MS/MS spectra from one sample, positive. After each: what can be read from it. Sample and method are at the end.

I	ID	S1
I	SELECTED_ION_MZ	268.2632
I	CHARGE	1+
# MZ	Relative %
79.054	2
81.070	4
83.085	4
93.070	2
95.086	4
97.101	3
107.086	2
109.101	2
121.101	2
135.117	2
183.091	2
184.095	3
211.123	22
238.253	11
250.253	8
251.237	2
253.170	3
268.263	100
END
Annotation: Fragments: 250.253 C17H32N+, 238.253 C16H32N+, 83.085 C6H11+, 81.070 C6H9+. The ion is C17H34NO+. Retention 0.9 min. Energy setting: 30.

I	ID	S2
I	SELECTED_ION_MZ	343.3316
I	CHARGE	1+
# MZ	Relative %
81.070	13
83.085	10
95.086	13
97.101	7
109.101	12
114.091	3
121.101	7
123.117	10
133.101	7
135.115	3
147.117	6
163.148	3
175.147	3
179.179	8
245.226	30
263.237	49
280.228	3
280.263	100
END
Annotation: Ion formula probably C20H43N2O2+. A better scan would help confirm this. Retention 1.0 min. Energy setting: 30.

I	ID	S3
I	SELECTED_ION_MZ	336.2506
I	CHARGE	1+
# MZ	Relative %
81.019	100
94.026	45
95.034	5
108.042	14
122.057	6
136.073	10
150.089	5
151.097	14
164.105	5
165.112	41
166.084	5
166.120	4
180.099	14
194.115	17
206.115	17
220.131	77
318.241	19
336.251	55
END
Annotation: Fragment formulas: 318.241 C18H33NNaO2+, 220.131 C11H19NNaO2+, 206.115 C10H17NNaO2+, 194.115 C9H17NNaO2+, 180.099 C8H15NNaO2+, 94.026 C3H5NNaO+. Likely formula C18H35NO3 ([M+Na]+, ion C18H35NNaO3+). Retention 1.0 min. Energy setting: 30.

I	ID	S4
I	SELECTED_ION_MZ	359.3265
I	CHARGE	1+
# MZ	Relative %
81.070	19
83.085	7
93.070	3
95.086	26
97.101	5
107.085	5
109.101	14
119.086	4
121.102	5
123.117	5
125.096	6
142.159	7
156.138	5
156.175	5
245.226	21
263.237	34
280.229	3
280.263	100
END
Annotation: Ion formula probably C20H43N2O3+. This spectrum alone may not be enough to confirm it. Retention 1.0 min. Energy setting: 30.

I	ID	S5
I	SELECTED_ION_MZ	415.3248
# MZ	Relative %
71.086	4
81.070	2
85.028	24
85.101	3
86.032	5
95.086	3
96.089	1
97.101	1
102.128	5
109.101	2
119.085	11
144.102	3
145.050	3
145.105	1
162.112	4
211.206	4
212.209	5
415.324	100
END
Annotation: A weak lead: CAR 16:1;O, C23H43NO5, [M+H]+. The selected precursor is its M+1 isotope peak. Retention 1.0 min. Energy setting: 30.

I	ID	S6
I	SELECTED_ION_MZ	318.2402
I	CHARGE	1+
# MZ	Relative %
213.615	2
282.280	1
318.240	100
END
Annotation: The ion is C18H33NNaO2+. Another ion of the same compound would help confirm this. Retention 1.1 min. Energy setting: 30.

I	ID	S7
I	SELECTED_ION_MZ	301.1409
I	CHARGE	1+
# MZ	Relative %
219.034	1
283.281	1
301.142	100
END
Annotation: The ion is C16H22NaO4+. Another ion of the same compound would help confirm this. Retention 1.1 min. Energy setting: 30.

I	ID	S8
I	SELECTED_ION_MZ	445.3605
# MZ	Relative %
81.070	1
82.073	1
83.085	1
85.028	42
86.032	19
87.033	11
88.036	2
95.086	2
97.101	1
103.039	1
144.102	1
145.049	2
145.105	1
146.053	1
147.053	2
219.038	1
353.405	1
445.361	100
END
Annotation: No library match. No formula scored well. Fragments with one fitting formula: 145.049 C6H9O4+, 95.086 C7H11+, 85.028 C4H5O2+. Retention 1.1 min. Energy setting: 30.

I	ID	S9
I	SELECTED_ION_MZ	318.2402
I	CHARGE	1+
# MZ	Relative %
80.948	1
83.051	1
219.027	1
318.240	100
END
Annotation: The ion is C18H33NNaO2+. Another ion of the same compound would help confirm this. Retention 1.1 min. Energy setting: 30.

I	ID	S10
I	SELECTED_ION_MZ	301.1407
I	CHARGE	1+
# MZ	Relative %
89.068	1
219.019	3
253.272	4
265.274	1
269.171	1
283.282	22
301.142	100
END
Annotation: The ion is C16H22NaO4+. Another ion of the same compound would help confirm this. Retention 1.2 min. Energy setting: 30.

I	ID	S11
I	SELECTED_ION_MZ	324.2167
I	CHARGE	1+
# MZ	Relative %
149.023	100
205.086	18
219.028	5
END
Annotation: The ion is C18H30NO4+. Retention 1.2 min. Energy setting: 30.
Possible structures for C18H26O4 [M+NH4]+ (probability): Dipentyl phthalate, CCCCCOC(=O)c1ccccc1C(=O)OCCCCC (0.10); none of these (0.90)

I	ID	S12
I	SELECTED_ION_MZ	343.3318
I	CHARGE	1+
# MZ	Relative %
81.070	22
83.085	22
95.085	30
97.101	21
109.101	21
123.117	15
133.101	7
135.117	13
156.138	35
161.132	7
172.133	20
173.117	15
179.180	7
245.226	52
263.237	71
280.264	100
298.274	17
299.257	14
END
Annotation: Ion formula probably C20H43N2O2+. A better scan would help confirm this. Retention 1.3 min. Energy setting: 30.

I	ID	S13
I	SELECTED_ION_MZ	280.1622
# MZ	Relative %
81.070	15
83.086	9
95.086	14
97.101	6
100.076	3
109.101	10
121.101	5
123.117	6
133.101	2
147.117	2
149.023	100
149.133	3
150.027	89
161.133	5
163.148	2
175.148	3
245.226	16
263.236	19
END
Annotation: Likely formula C16H22O4 ([M+H]+, ion C16H23O4+). Likely class: Benzene and substituted derivatives. The selected precursor is its M+1 isotope peak. Retention 1.4 min. Energy setting: 30.

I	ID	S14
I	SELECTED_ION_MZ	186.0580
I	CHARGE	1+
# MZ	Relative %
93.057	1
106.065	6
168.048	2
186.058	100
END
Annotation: Ion formula probably C8H12NO2S+. This spectrum alone may not be enough to confirm it. Retention 1.4 min. Energy setting: 30.

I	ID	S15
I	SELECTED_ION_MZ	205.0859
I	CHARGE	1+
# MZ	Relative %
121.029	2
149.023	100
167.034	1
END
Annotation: The ion is C12H13O3+. Retention 1.4 min. Energy setting: 30.

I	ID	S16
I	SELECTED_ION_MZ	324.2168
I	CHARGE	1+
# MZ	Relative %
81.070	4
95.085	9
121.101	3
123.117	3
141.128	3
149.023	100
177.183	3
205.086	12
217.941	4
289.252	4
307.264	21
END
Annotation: Likely formula C18H26O4 ([M+NH4]+, ion C18H30NO4+). Likely class: Benzene and substituted derivatives. Retention 1.4 min. Energy setting: 30.
Possible structures for C18H26O4 [M+NH4]+ (probability): 1-O-butyl 2-O-hexyl benzene-1,2-dicarboxylate, CCCCCCOC(=O)c1ccccc1C(=O)OCCCC (0.12); none of these (0.88)

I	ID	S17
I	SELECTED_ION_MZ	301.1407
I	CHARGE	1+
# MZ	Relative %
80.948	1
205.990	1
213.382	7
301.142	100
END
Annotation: The ion is C16H22NaO4+. Another ion of the same compound would help confirm this. Retention 1.4 min. Energy setting: 30.

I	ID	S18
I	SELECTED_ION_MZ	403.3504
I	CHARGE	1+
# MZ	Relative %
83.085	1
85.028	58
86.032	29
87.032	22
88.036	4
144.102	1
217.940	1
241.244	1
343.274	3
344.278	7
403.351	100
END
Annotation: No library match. No formula scored well. Precursor loses C3H9N to 344.278. Fragments with one fitting formula: 85.028 C4H5O2+. Retention 1.4 min. Energy setting: 30.

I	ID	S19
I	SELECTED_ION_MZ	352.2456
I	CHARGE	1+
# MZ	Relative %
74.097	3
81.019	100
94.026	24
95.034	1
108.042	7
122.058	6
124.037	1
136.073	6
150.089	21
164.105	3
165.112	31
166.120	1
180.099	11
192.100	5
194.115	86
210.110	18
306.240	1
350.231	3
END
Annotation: Main product ions: 194.115 C9H17NNaO2+, 165.112 C7H17O4+, 81.019 CH5O4+. Likely formula C18H35NO4 ([M+Na]+, ion C18H35NNaO4+). Retention 1.5 min. Energy setting: 30.
Possible structures for C18H35NO4 [M+Na]+ (probability): CCCCCCCCC1OOC(CCCCCCCC(N)=O)O1 (in silico) (0.19); none of these (0.81)

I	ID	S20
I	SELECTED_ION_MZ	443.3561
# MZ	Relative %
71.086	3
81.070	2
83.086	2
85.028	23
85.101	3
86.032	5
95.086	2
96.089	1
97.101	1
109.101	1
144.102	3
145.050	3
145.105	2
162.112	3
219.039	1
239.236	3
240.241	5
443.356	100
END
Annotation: Likely the lipid CAR 18:1;O (C25H47NO5, [M+H]+). The selected precursor is its M+1 isotope peak. Retention 1.5 min. Energy setting: 30.

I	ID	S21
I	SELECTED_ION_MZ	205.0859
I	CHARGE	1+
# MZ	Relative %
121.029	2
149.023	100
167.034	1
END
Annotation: The ion is C12H13O3+. Retention 1.7 min. Energy setting: 30.

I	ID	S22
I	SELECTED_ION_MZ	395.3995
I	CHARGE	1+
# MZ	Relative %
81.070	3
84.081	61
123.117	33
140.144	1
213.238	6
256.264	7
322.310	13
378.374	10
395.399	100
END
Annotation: Assigned ions: 123.117 C9H15+, 84.081 C5H10N+. Likely N-(2,2,6,6-tetramethylpiperidin-4-yl)hexadecanamide, CCCCCCCCCCCCCCCC(=O)NC1CC(C)(C)NC(C)(C)C1 or a close isomer (C25H50N2O, [M+H]+). Retention 1.7 min. Energy setting: 30.
Possible structures for C25H50N2O [M+H]+ (probability): N-(2,2,6,6-tetramethylpiperidin-4-yl)hexadecanamide, CCCCCCCCCCCCCCCC(=O)NC1CC(C)(C)NC(C)(C)C1 (0.70); none of these (0.30)

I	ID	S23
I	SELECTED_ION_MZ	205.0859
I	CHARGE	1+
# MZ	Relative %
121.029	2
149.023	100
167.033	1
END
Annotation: The ion is C12H13O3+. Retention 1.7 min. Energy setting: 30.

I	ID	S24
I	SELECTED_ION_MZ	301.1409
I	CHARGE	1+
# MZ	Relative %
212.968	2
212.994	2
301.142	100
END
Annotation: The ion is C16H22NaO4+. Another ion of the same compound would help confirm this. Retention 1.8 min. Energy setting: 30.

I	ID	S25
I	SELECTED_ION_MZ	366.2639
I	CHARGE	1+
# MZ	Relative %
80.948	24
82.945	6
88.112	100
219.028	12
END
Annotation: The ion is C21H36NO4+. A better scan would help confirm this. Retention 1.8 min. Energy setting: 30.
Possible structures for C21H32O4 [M+NH4]+ (probability): CC(=O)C1(O)CCC2C3CCC4CC(O)CCC4(C)C3C(=O)CC21C (0.12); none of these (0.88)

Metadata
Organism or sample type: Homo sapiens
Acquired on: Thermo Q Exactive HF hybrid Orbitrap
Mass range: lowmz
Method: reversed phase C18, positive mode
Time: 6 days
Material: iPSC-derived cardiomyocytes
Genotype: HADHA knockout
Treatment: fatty acid supplementation
Project: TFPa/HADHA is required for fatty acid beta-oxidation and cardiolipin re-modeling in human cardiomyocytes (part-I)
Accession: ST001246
